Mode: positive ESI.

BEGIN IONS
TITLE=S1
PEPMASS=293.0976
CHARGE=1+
88.039 10 C3H6NO2+
132.066 80 C5H10NO3+
160.061 100 C6H10NO4+ (piece *CCN(CC(=O)O)CC(=O)O)
161.064 13
208.883 21
214.896 10
226.893 16
236.989 7
251.888 9
271.847 11
279.951 7
283.973 8
END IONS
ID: Likely EDTA, O=C(O)CN(CCN(CC(=O)O)CC(=O)O)CC(=O)O (C10H16N2O8, [M+H]+). Likely class: Carboxylic acids and derivatives. This scan alone may not settle the call. (p = 0.80). Elutes at 8.9 min.
Possible structures for C10H16N2O8 [M+H]+ (probability): EDTA, O=C(O)CN(CCN(CC(=O)O)CC(=O)O)CC(=O)O (0.80); something else (0.20)

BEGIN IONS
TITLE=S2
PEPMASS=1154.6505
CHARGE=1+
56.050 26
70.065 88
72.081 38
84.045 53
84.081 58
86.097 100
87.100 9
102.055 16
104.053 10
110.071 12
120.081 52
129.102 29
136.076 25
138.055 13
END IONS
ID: By mass alone: 138.055 C7H8NO2+, 136.076 C8H10NO+, 129.102 C6H13N2O+, 120.081 C8H10N+, 110.071 C5H8N3+, 102.055 C4H8NO2+, 86.097 C5H12N+, 84.081 C5H10N+, 84.045 C4H6NO+, 72.081 C4H10N+, 70.065 C4H8N+, 56.050 C3H6N+. Commonly read as 136.076 (tyrosine immonium), 120.081 (phenylalanine immonium), 86.097 (leucine or isoleucine immonium), though other structures fit. Elutes at 3.8 min.

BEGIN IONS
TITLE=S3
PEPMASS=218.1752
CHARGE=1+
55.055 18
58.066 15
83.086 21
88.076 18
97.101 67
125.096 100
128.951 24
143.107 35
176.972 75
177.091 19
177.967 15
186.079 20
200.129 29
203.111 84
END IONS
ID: Ion C11H24NO3+, likely [M+NH4]+ of C11H20O3; structure open. Elutes at 3.0 min.

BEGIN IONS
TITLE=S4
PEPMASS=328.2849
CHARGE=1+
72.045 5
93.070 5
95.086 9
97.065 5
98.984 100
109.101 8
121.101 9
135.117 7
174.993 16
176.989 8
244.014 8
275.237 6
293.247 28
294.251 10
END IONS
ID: Ion formula probably C19H38NO3+. Much of the strong signal is not assigned to this ion. Elutes at 6.0 min.

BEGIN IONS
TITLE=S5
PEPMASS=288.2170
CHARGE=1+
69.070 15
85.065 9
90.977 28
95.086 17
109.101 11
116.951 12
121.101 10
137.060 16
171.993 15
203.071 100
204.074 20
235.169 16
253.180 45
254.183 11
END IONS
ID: Ion formula probably C15H30NO4+. Much of the strong signal is not assigned to this ion. Elutes at 4.0 min.

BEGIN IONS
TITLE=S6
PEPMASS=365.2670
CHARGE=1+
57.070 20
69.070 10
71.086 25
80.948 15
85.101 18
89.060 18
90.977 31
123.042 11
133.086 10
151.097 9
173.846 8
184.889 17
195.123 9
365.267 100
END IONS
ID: By mass alone: 151.097 C6H15O4+, 133.086 C6H13O3+, 89.060 C4H9O2+, 85.101 C6H13+, 71.086 C5H11+, 69.070 C5H9+, 57.070 C4H9+. Commonly read as 133.086 (polyethylene glycol unit), 89.060 (polyethylene glycol unit), though other structures fit. Elutes at 5.6 min.

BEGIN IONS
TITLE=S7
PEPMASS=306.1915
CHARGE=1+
69.070 9 C5H9+
74.097 100
90.977 59
95.086 12 C7H11+
97.065 35 C6H9O+
101.060 16 C5H9O2+
111.081 17 C7H11O+
113.060 85 C6H9O2+
119.086 9 C9H11+
180.102 39
181.106 18
255.880 11
291.855 8
297.726 10
END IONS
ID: Ion formula probably C14H28NO6+. This scan alone may not settle the call. (p = 0.81). Elutes at 3.5 min.

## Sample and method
Organism or sample type: Homo sapiens
Acquired on: Q Exactive
Study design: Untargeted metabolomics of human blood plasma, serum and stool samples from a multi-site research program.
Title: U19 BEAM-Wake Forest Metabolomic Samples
Keywords: Serum, Plasma, Fecal
